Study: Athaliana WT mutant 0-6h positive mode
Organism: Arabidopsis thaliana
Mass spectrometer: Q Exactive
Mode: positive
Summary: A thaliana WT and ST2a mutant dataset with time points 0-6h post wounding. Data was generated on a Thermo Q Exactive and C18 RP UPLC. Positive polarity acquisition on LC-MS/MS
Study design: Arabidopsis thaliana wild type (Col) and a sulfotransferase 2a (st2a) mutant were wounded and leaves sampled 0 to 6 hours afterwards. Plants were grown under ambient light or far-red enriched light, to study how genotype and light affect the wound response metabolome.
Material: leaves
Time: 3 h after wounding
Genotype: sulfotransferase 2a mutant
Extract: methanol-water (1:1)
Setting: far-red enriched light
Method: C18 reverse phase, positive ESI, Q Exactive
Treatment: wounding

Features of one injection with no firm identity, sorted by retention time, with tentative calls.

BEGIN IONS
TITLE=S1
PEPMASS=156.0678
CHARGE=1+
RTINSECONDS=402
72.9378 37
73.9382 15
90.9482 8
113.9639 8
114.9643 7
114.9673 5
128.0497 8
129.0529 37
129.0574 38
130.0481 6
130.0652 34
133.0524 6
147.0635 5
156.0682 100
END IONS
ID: Precursor loses HCN to 129.0574. Low-mass fragments fit 128.0497 C9H6N+. Formula: undetermined. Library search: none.

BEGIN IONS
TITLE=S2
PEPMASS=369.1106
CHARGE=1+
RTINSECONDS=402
71.9908 7 C2H2NS+
85.0289 8 C4H5O2+
103.0545 4
117.0575 5
130.0652 100 C9H8N+ indolylmethyl (quinolinium)
156.0682 5
162.0371 6 C9H8NS+
173.0293 13 C10H7NS+•
174.0371 19 C10H8NS+ loss of C6H13NO6
189.0480 3
190.0560 4
207.0585 29 C10H11N2OS+ from *SC(Cc1c[nH]c2ccccc12)=NO
END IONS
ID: Likely 3-Indolylmethyldesulfoglucosinolate, OCC1OC(SC(Cc2c[nH]c3ccccc23)=NO)C(O)C(O)C1O (C16H20N2O6S, [M+H]+).
Chance of each structure for C16H20N2O6S [M+H]+: 3-Indolylmethyldesulfoglucosinolate, OCC1OC(SC(Cc2c[nH]c3ccccc23)=NO)C(O)C(O)C1O, p=72%; other, p=28%

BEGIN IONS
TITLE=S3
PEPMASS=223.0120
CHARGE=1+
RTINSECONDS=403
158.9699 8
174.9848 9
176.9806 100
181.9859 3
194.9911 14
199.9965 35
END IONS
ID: Likely metal adduct ion.

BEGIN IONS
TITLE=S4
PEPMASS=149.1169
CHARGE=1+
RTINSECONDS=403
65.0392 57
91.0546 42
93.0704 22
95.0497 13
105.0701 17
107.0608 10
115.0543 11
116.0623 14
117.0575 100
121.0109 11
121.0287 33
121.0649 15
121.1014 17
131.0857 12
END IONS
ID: Best ion formula, uncertain: C7H17O3+.

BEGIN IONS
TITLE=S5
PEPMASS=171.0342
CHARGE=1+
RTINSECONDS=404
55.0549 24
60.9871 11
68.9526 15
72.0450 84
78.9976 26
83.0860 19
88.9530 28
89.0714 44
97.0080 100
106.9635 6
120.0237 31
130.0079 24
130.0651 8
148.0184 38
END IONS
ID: Low-mass fragments fit 55.0549 C4H7+. Formula: undetermined. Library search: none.

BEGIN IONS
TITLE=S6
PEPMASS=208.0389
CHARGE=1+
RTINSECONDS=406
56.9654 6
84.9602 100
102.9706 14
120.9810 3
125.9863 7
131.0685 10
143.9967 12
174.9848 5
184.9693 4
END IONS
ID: Reads as calcium adduct ion (CaC7H10N3O2+).

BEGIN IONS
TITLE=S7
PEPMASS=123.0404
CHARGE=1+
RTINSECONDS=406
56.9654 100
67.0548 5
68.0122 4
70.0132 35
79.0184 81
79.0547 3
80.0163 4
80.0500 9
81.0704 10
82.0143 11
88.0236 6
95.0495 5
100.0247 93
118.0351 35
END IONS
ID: Formula: undetermined. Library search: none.

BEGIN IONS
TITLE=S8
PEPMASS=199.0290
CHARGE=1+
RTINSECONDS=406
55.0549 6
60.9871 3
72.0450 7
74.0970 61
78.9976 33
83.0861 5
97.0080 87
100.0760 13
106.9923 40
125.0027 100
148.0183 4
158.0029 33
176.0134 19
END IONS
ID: Low-mass fragments fit 72.0450 C3H6NO+, 55.0549 C4H7+. Formula: undetermined. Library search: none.

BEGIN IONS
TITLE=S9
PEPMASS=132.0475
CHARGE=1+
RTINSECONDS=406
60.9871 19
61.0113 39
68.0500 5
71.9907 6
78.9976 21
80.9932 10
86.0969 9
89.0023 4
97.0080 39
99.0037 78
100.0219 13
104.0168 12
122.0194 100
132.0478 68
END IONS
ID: Best ion formula, uncertain: C5H10NOS+. Much of the strong signal is not assigned to this ion.

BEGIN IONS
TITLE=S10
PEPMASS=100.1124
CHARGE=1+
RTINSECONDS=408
55.0184 6
55.0549 87 C4H7+ loss of C2H7N
56.0137 7
56.0502 12 C3H6N+ loss of C3H8
57.0454 44
58.0658 16 C3H8N+ loss of C3H6
71.0734 6
72.0814 49 C4H10N+ loss of C2H4
82.0292 8
82.0657 7
83.0133 16
83.0245 68
83.0861 74 C6H11+ loss of NH3
100.1124 100 C6H14N+ (precursor)
END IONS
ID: Ion C6H14N+, likely [M+H]+ of C6H13N; structure open. Class: Organonitrogen compounds.
Chance of each structure for C6H13N [M+H]+: Cyclohexylamine, NC1CCCCC1, p=39%; other, p=61%

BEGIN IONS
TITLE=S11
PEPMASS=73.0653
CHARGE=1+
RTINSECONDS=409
53.0393 4
55.0549 100 C4H7+ loss of H2O
56.0582 11
58.0419 5
58.0613 4
73.0654 50 C4H9O+ (precursor)
END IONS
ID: Best ion formula, uncertain: C4H9O+.
Chance of each structure for C4H8O [M+H]+: 2-methylpropanal, CC(C)C=O, p=18%; Butanone, CCC(C)=O, p=14%; Butanal, CCCC=O, p=6%; other, p=62%

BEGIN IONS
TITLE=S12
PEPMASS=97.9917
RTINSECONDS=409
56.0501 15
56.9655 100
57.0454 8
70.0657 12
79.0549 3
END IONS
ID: Formula: undetermined. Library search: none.

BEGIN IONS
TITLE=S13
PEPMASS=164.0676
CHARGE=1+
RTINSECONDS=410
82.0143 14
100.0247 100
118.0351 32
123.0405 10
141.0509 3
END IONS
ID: Reads as magnesium adduct ion (MgC6H10N3O+).

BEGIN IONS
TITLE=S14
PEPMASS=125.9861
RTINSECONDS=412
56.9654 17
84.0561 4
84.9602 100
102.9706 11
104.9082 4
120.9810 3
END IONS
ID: Reads as calcium adduct ion (CaC3H4NO2+).

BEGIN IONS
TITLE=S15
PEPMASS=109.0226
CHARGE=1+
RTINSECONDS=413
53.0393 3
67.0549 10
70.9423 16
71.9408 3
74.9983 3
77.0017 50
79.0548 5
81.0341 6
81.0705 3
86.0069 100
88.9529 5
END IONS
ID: Formula: undetermined. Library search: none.

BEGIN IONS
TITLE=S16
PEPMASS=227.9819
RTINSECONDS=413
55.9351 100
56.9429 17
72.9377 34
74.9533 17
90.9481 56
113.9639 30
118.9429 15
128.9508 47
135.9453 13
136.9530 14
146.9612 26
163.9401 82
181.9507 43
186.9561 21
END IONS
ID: Likely inorganic or metal-containing ion.

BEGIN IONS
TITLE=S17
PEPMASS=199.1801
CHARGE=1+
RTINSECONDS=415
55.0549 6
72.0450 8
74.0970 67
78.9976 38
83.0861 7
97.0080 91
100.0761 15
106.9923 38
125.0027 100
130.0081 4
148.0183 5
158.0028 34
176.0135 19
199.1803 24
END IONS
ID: Ion C11H23N2O+, likely [M+H]+ of C11H22N2O; structure open. Much of the strong signal is not assigned to this ion.

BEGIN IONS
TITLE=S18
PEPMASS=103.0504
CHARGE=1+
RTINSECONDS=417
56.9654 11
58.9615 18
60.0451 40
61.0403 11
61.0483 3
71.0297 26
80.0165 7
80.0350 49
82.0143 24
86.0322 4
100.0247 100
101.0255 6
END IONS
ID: Precursor loses C2H2O to 61.0403, HNCO to 60.0451. Low-mass fragments fit 60.0451 C2H6NO+. Formula: undetermined. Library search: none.

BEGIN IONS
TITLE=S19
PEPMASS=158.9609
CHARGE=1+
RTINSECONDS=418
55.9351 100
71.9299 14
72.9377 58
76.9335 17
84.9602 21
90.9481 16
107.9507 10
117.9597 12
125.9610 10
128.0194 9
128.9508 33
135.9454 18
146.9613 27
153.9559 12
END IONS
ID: Likely inorganic or metal-containing ion.

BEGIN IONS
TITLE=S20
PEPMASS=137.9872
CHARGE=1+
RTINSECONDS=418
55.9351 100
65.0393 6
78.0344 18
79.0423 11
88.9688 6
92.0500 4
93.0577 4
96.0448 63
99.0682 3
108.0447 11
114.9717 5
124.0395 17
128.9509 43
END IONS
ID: Likely inorganic or metal-containing ion.

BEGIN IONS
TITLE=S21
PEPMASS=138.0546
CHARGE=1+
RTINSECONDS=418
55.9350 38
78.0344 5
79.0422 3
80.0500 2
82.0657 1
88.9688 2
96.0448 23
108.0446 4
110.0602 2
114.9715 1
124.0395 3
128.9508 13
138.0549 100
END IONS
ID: The ion is C7H8NO2+.

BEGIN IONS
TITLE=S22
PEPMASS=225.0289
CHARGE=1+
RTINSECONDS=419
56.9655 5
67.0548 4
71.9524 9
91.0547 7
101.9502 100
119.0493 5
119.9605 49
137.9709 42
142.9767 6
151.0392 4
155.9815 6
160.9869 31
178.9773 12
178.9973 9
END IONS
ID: Likely inorganic or metal-containing ion.

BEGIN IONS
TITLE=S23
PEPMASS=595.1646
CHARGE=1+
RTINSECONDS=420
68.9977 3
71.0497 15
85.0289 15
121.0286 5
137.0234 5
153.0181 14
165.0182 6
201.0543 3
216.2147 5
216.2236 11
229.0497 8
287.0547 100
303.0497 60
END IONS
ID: The ion is C27H31O15+.

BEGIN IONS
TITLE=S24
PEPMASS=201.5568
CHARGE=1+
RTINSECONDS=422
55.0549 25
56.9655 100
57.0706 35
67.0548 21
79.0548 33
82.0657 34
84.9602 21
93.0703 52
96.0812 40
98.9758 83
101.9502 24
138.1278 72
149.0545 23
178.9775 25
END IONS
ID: Formula: undetermined. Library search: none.

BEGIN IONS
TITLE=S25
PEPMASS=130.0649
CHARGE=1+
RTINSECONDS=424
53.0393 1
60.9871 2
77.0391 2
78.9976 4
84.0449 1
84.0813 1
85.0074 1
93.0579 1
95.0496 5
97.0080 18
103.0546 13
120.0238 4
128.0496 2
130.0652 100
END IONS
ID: The ion is C9H8N+.

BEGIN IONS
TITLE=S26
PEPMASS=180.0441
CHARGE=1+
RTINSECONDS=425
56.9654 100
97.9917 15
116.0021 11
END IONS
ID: Reads as calcium adduct ion (CaC6H10N3O+).

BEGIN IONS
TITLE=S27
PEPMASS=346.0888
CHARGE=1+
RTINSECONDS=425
56.9655 8
61.0291 6 C2H5O2+
74.9023 6
98.9756 7
116.9861 6
133.0287 7 C8H5O2+
184.0370 100 C9H7NNaO2+ loss of C6H10O5
185.0420 100 C6H10NaO5+ loss of C9H7NO2
200.8589 7
217.8276 14
217.8348 12
224.1745 6
280.9432 7
346.0893 78 C15H17NNaO7+ (precursor)
END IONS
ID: Ion C15H17NNaO7+, likely [M+Na]+ of C15H17NO7; structure open.

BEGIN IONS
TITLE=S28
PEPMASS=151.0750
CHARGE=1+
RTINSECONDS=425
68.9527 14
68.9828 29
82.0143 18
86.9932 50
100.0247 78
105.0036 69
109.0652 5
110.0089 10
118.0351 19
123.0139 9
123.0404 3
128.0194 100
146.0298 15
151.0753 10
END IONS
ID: Best ion formula, uncertain: C9H11O2+. Much of the strong signal is not assigned to this ion.

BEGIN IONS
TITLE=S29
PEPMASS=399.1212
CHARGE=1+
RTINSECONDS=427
85.0289 5 C4H5O2+
103.0545 4
117.0575 6
130.0652 21 C9H8N+
132.0444 12 C8H6NO+
132.0808 9 C9H10N+
145.0523 5
147.0678 13 C9H9NO+•
148.0756 6 C9H10NO+
160.0757 100 C10H10NO+
171.0551 4 C10H7N2O+
186.0787 4
204.0477 7 C11H10NOS+ loss of C6H13NO6
237.0690 9
END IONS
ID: Tentatively COc1cccc2[nH]cc(CC(=NO)SC3OC(CO)C(O)C(O)C3O)c12 or a related isomer (C17H22N2O7S, [M+H]+).
Chance of each structure for C17H22N2O7S [M+H]+: COc1cccc2[nH]cc(CC(=NO)SC3OC(CO)C(O)C(O)C3O)c12, p=29%; other, p=71%
